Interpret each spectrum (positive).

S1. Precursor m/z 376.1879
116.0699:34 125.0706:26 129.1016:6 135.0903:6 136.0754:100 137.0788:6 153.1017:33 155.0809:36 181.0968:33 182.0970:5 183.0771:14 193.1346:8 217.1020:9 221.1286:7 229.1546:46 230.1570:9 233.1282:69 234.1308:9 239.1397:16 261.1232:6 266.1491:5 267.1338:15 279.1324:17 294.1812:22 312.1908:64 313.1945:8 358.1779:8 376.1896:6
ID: [M+H]+ of C19H25N3O5; a weak lead is Pro-Tyr-Pro, O=C(NC(Cc1ccc(O)cc1)C(=O)N1CCCC1C(=O)O)C1CCCN1 or something close to it. A better scan would help confirm this. Estimated probability 0.54. Eluted at 134 s.
Assigned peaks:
376.1896: C19H26N3O5+ (precursor)
358.1779: C19H24N3O4+ loss of H2O
294.1812: C15H24N3O3+ loss of C4H2O2
279.1324: C14H19N2O4+ loss of C5H7NO
267.1338: C13H19N2O4+
266.1491: C13H20N3O3+
261.1232: C14H17N2O3+
239.1397: C12H19N2O3+
233.1282: C13H17N2O2+
229.1546: C11H21N2O3+
221.1286: C12H17N2O2+
217.1020: C17H13+
193.1346: C11H17N2O+
183.0771: C8H11N2O3+
182.0970: C13H12N+
181.0968: C9H13N2O2+
155.0809: C7H11N2O2+
153.1017: C8H13N2O+
136.0754: C8H10NO+
135.0903: C8H11N2+
129.1016: C6H13N2O+
125.0706: C6H9N2O+
116.0699: C5H10NO2+
Structure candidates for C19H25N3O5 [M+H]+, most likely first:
Pro-Tyr-Pro, O=C(NC(Cc1ccc(O)cc1)C(=O)N1CCCC1C(=O)O)C1CCCN1 0.54
Tyr-Pro-Pro, NC(Cc1ccc(O)cc1)C(=O)N1CCCC1C(=O)N1CCCC1C(=O)O 0.06
not listed 0.40

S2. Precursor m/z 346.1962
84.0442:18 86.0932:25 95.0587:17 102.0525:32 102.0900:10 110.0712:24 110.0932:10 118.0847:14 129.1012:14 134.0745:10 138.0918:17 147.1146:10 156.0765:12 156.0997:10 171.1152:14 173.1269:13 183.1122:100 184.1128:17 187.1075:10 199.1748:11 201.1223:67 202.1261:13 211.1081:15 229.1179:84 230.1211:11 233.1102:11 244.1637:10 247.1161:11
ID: [M+H]+ of C15H27N3O6; a weak lead is Glu-Val-Val, CC(C)C(NC(=O)C(NC(=O)C(N)CCC(=O)O)C(C)C)C(=O)O or something close to it. Estimated probability 0.50. Eluted at 136 s.
Assigned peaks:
247.1161: C11H19O6+ loss of C4H9N3
244.1637: C11H22N3O3+
229.1179: C10H17N2O4+
211.1081: C10H15N2O3+
201.1223: C9H17N2O3+
187.1075: C8H15N2O3+
183.1122: C9H15N2O2+
173.1269: C8H17N2O2+
171.1152: C13H15+
156.0765: C6H10N3O2+
147.1146: C6H15N2O2+
138.0918: C8H12NO+
129.1012: C6H13N2O+
118.0847: C5H12NO2+
110.0712: C5H8N3+
102.0900: C5H12NO+
95.0587: C5H7N2+
84.0442: C4H6NO+
Structure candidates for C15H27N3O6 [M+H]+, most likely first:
Glu-Val-Val, CC(C)C(NC(=O)C(NC(=O)C(N)CCC(=O)O)C(C)C)C(=O)O 0.37
not listed 0.63

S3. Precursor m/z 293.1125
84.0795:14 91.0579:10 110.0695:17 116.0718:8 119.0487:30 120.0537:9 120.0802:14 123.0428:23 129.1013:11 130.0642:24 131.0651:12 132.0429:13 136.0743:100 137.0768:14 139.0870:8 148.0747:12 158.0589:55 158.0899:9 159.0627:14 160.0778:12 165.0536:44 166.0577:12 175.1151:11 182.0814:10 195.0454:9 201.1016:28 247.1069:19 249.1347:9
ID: Tentative composition C14H17N2O5+. Class: Carboxylic acids and derivatives. Estimated probability 0.60. Eluted at 136 s.
Assigned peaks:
247.1069: C13H15N2O3+ loss of CH2O2
201.1016: C12H13N2O+ loss of C2H4O4
195.0454: C13H7O2+ loss of CH10N2O3
182.0814: C9H12NO3+
165.0536: C9H9O3+
158.0589: C10H8NO+
148.0747: C9H10NO+
139.0870: C7H11N2O+
136.0743: C8H10NO+
132.0429: C8H6NO+
130.0642: C9H8N+
129.1013: C6H13N2O+
123.0428: C7H7O2+
120.0802: C8H10N+
119.0487: C8H7O+
116.0718: C5H10NO2+
84.0795: C5H10N+

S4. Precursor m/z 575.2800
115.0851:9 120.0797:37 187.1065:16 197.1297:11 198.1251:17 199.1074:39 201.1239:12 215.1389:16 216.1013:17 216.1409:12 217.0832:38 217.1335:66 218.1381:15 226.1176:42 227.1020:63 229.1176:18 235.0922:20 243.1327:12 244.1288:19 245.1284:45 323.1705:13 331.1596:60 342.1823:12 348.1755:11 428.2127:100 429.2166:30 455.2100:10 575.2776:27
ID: [M+H]+ of C27H38N6O8; a weak lead is NC(=O)CCC(NC(=O)C1CCCN1C(=O)C1CCCN1C(=O)C(N)Cc1ccccc1)C(=O)NC(CO)C(=O)O or something close to it. Class: Polypeptides. A better scan would help confirm this. Estimated probability 0.64. Eluted at 136 s.
Assigned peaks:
575.2776: C27H39N6O8+ (precursor)
245.1284: C14H17N2O2+
244.1288: C10H18N3O4+
226.1176: C10H16N3O3+
217.1335: C13H17N2O+
216.1409: C14H18NO+
216.1013: C13H14NO2+
215.1389: C10H19N2O3+
201.1239: C9H17N2O3+
199.1074: C9H15N2O3+
198.1251: C9H16N3O2+
197.1297: C10H17N2O2+
120.0797: C8H10N+
Structure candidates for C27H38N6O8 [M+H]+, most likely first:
NC(=O)CCC(NC(=O)C1CCCN1C(=O)C1CCCN1C(=O)C(N)Cc1ccccc1)C(=O)NC(CO)C(=O)O 0.64
not listed 0.36

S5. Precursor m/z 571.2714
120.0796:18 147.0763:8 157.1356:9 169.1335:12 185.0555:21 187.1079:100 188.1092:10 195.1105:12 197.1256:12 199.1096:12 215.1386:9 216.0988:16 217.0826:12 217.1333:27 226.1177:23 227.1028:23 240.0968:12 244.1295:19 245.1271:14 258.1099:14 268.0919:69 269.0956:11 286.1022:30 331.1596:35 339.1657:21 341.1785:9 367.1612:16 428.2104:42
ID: Tentative composition C24H39N6O10+. A better scan would help confirm this. Estimated probability 0.69. Eluted at 140 s.
Assigned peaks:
244.1295: C10H18N3O4+
226.1177: C10H16N3O3+
217.1333: C13H17N2O+
216.0988: C8H14N3O4+
215.1386: C10H19N2O3+
197.1256: C5H17N4O4+
187.1079: C8H15N2O3+
169.1335: C9H17N2O+
147.0763: C5H11N2O3+
120.0796: C8H10N+

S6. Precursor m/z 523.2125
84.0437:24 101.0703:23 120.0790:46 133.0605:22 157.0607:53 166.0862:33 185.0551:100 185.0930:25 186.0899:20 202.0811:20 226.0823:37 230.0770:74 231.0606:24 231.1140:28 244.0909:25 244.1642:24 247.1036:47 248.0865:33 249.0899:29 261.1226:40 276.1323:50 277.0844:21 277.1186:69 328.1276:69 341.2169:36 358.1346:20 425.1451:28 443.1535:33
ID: C22H31N6O9+; most likely C22H30N6O9 as [M+H]+. No structure assigned. Class: Polypeptides. Estimated probability 0.88. Eluted at 141 s.
Assigned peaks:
358.1346: C13H20N5O7+
247.1036: C8H15N4O5+
244.1642: C11H22N3O3+
231.1140: C13H15N2O2+
230.0770: C8H12N3O5+
226.0823: C9H12N3O4+
185.0930: C8H13N2O3+
166.0862: C9H12NO2+
157.0607: C6H9N2O3+
133.0605: C4H9N2O3+
101.0703: C4H9N2O+
84.0437: C4H6NO+
Structure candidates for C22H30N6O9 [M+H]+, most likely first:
NC(=O)CCC(NC(=O)C(CC(=O)O)NC(=O)C(N)CC(N)=O)C(=O)NC(Cc1ccccc1)C(=O)O (in silico) 0.20
not listed 0.80

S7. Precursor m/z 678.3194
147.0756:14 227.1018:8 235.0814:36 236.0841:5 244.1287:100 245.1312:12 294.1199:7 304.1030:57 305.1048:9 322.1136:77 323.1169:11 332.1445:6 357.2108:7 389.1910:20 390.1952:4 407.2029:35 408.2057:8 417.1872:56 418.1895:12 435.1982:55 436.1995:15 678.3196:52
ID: Tentative composition C29H44N9O10+. Estimated probability 0.61. Eluted at 145 s.

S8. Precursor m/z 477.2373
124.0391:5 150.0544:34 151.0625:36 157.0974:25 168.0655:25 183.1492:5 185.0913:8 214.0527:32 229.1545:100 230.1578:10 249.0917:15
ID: C20H37N4O7S+; most likely C20H36N4O7S as [M+H]+. No structure assigned. Estimated probability 0.90. Eluted at 151 s.
Assigned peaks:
229.1545: C11H21N2O3+
214.0527: C9H12NO3S+
185.0913: C8H13N2O3+
183.1492: C10H19N2O+
168.0655: C8H10NO3+
157.0974: C7H13N2O2+
151.0625: C6H7N4O+
150.0544: C8H8NO2+
124.0391: C6H6NO2+
Structure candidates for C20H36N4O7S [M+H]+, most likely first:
CCC(C)C(NC(=O)C1CCCN1C(=O)C(CCS(C)=O)NC(=O)C(N)C(C)O)C(=O)O (in silico) 0.08
CC(C)CC(NC(=O)C1CCCN1C(=O)C(CCS(C)=O)NC(=O)C(N)C(C)O)C(=O)O (in silico) 0.03
not listed 0.89

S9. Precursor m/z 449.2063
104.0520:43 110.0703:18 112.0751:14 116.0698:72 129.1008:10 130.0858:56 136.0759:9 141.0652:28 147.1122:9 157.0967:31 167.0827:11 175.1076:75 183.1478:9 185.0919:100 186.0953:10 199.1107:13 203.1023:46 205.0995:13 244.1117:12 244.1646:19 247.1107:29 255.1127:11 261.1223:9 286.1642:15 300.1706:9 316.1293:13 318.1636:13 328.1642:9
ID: [M+H]+ of C18H32N4O7S; a weak lead is CSCCC(NC(=O)C(NC(=O)C(N)C(C)O)C(C)O)C(=O)N1CCCC1C(=O)O or something close to it. Estimated probability 0.57. Eluted at 152 s.
Assigned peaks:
300.1706: C17H22N3O2+
261.1223: C9H17N4O5+
247.1107: C10H19N2O3S+
244.1646: C11H22N3O3+
203.1023: C8H15N2O4+
199.1107: C14H15O+
185.0919: C8H13N2O3+
183.1478: C10H19N2O+
175.1076: C7H15N2O3+
167.0827: C8H11N2O2+
157.0967: C7H13N2O2+
147.1122: C6H15N2O2+
141.0652: C6H9N2O2+
136.0759: C8H10NO+
130.0858: C6H12NO2+
129.1008: C6H13N2O+
116.0698: C5H10NO2+
112.0751: C6H10NO+
110.0703: C5H8N3+
104.0520: C4H10NS+
Structure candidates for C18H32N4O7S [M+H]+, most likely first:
CSCCC(NC(=O)C(NC(=O)C(N)C(C)O)C(C)O)C(=O)N1CCCC1C(=O)O 0.57
not listed 0.43

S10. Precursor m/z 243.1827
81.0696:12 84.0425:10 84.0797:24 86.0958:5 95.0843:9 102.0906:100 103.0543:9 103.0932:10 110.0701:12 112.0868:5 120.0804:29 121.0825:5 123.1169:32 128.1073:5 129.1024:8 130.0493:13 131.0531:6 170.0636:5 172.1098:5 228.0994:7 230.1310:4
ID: By mass alone: 86.0958 C5H12N+, 84.0797 C5H10N+. Candidate ion formulas, none certain: C11H23N4O2+ 0.10. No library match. Eluted at 152 s.

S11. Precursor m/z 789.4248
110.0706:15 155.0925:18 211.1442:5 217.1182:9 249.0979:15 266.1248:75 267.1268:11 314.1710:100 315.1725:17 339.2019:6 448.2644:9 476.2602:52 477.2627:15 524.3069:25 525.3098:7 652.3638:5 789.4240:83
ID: Tentative composition C36H57N10O10+. Estimated probability 0.68. Eluted at 157 s.
Assigned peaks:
789.4240: C36H57N10O10+ (precursor)
211.1442: C11H19N2O2+
155.0925: C6H11N4O+
110.0706: C5H8N3+
Structure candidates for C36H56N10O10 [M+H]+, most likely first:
CC(C)CC(NC(=O)C1CCCN1C(=O)C(CCC(N)=O)NC(=O)C(N)Cc1cnc[nH]1)C(=O)N1CCCC1C(=O)N1CCCC1C(=O)NC(C(=O)O)C(C)O (in silico) 0.08
CCC(C)C(NC(=O)C1CCCN1C(=O)C(CCC(N)=O)NC(=O)C(N)Cc1cnc[nH]1)C(=O)N1CCCC1C(=O)N1CCCC1C(=O)NC(C(=O)O)C(C)O (in silico) 0.03
not listed 0.89

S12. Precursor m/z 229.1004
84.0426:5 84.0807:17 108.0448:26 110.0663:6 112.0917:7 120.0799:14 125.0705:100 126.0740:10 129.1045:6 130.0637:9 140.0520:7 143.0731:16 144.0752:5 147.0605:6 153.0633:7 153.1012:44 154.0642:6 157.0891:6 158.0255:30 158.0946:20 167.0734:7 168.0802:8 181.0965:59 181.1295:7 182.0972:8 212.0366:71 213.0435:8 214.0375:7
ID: C10H17N2O2S+; most likely C10H16N2O2S as [M+H]+. No structure assigned. A better scan would help confirm this. Estimated probability 0.90. Eluted at 160 s.
Assigned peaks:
181.0965: C9H13N2O2+ loss of CH4S
158.0255: C6H8NO2S+ loss of C4H9N
153.1012: C8H13N2O+ loss of C2H4OS
147.0605: C5H11N2OS+ loss of C5H6O
140.0520: C7H10NS+ loss of C3H7NO2
130.0637: C9H8N+ loss of CH9NO2S
125.0705: C6H9N2O+
120.0799: C8H10N+
108.0448: C6H6NO+
84.0807: C5H10N+
84.0426: C4H6NO+
Structure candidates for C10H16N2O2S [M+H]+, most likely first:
cyclo(methionylpropyl), CSCCC1NC(=O)C2CCCN2C1=O 0.47
not listed 0.53

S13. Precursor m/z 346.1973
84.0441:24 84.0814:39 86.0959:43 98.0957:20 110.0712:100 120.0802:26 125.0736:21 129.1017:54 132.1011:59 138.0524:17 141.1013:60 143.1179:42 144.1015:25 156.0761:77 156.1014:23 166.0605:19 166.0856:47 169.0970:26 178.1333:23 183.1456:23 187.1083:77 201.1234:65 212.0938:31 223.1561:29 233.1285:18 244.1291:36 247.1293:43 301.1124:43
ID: C15H28N3O6+; most likely C15H27N3O6 as [M+H]+. No structure assigned. Estimated probability 0.82. Eluted at 172 s.
Assigned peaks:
247.1293: C10H19N2O5+ loss of C5H9NO
244.1291: C10H18N3O4+
233.1285: C13H17N2O2+
223.1561: C10H23O5+
212.0938: C10H14NO4+
201.1234: C9H17N2O3+
187.1083: C8H15N2O3+
178.1333: C10H16N3+
169.0970: C8H13N2O2+
166.0856: C9H12NO2+
166.0605: C7H8N3O2+
156.1014: C8H14NO2+
156.0761: C6H10N3O2+
144.1015: C7H14NO2+
143.1179: C7H15N2O+
141.1013: C7H13N2O+
132.1011: C6H14NO2+
129.1017: C6H13N2O+
120.0802: C8H10N+
110.0712: C5H8N3+
98.0957: C6H12N+
86.0959: C5H12N+
84.0814: C5H10N+
84.0441: C4H6NO+

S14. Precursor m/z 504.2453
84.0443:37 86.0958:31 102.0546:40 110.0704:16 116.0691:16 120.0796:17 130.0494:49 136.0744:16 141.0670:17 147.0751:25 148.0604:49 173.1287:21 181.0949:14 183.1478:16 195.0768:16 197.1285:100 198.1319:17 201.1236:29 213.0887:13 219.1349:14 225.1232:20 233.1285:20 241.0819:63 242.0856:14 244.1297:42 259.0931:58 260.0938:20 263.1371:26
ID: By mass alone: 147.0751 C5H11N2O3+, 116.0691 C5H10NO2+, 102.0546 C4H8NO2+, 86.0958 C5H12N+. Formula: undetermined. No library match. Eluted at 173 s.

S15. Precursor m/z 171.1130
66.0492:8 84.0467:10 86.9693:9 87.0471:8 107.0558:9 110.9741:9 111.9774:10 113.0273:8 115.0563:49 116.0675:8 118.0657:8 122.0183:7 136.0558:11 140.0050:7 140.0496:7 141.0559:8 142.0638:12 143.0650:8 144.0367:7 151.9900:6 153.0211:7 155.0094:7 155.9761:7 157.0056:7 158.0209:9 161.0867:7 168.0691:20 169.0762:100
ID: Tentative composition C8H15N2O2+. This spectrum alone may not be enough to confirm it. Some main peaks are unassigned, so the spectrum may be mixed. Eluted at 175 s.

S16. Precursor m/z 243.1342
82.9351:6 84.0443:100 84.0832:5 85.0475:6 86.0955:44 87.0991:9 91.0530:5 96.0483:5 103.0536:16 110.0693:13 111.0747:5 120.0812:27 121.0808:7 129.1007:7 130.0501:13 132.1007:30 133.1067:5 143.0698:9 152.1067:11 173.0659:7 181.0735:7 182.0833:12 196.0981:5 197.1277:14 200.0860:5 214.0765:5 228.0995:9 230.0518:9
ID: C11H19N2O4+; most likely C11H18N2O4 as [M+H]+. No structure assigned. Estimated probability 0.84. Eluted at 176 s.
Assigned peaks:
197.1277: C10H17N2O2+ loss of CH2O2
196.0981: C10H14NO3+ loss of CH5NO
182.0833: C9H12NO3+ loss of C2H7NO
152.1067: C9H14NO+ loss of C2H5NO3
143.0698: C7H11O3+
132.1007: C6H14NO2+
130.0501: C5H8NO3+
129.1007: C6H13N2O+
120.0812: C8H10N+
103.0536: C8H7+
91.0530: C7H7+
86.0955: C5H12N+
84.0443: C4H6NO+
Structure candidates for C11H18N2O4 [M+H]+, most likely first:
Pyroglutamylleucine, CC(C)CC(NC(=O)C1CCC(=O)N1)C(=O)O 0.38
not listed 0.62

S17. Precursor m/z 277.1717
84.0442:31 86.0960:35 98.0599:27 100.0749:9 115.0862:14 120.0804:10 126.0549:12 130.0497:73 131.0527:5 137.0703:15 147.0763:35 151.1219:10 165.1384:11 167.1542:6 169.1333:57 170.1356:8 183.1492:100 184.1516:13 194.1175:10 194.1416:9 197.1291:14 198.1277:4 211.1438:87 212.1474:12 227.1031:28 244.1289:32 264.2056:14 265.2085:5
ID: By mass alone: 115.0862 C5H11N2O+, 86.0960 C5H12N+. Formula: undetermined. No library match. Eluted at 179 s.

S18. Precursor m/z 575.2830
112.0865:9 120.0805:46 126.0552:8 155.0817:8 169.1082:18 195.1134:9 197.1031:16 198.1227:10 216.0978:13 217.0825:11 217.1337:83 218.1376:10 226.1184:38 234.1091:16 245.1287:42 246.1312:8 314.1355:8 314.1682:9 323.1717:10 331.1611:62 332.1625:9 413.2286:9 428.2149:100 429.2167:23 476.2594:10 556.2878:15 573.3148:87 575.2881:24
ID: C27H39N6O8+; most likely C27H38N6O8 as [M+H]+. No structure assigned. Estimated probability 0.76. Eluted at 179 s.
Assigned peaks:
575.2881: C27H39N6O8+ (precursor)
245.1287: C14H17N2O2+
234.1091: C8H16N3O5+
226.1184: C10H16N3O3+
217.1337: C13H17N2O+
216.0978: C8H14N3O4+
198.1227: C9H16N3O2+
195.1134: C10H15N2O2+
169.1082: C7H13N4O+
155.0817: C7H11N2O2+
126.0552: C6H8NO2+
120.0805: C8H10N+
112.0865: C5H10N3+
Structure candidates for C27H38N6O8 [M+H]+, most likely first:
NC(=O)CCC(NC(=O)C1CCCN1C(=O)C1CCCN1C(=O)C(N)Cc1ccccc1)C(=O)NC(CO)C(=O)O 0.43
not listed 0.57

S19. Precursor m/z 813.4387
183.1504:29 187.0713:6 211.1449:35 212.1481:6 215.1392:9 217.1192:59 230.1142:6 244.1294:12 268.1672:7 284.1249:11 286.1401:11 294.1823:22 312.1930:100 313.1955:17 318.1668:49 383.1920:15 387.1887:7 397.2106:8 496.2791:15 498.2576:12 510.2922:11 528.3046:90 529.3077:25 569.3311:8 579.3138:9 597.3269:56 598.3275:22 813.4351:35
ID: C36H61N8O13+; most likely C36H60N8O13 as [M+H]+. No structure assigned. A better scan would help confirm this. Estimated probability 0.86. Eluted at 191 s.
Assigned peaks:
813.4351: C36H61N8O13+ (precursor)
215.1392: C10H19N2O3+
211.1449: C11H19N2O2+
183.1504: C10H19N2O+

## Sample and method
Source given for the study: environmental samples
Acquired on: maXis
Preparation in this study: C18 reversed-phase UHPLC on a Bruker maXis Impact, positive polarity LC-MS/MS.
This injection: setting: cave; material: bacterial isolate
Project: Cave Bacteria Metabolic Profiling
Repository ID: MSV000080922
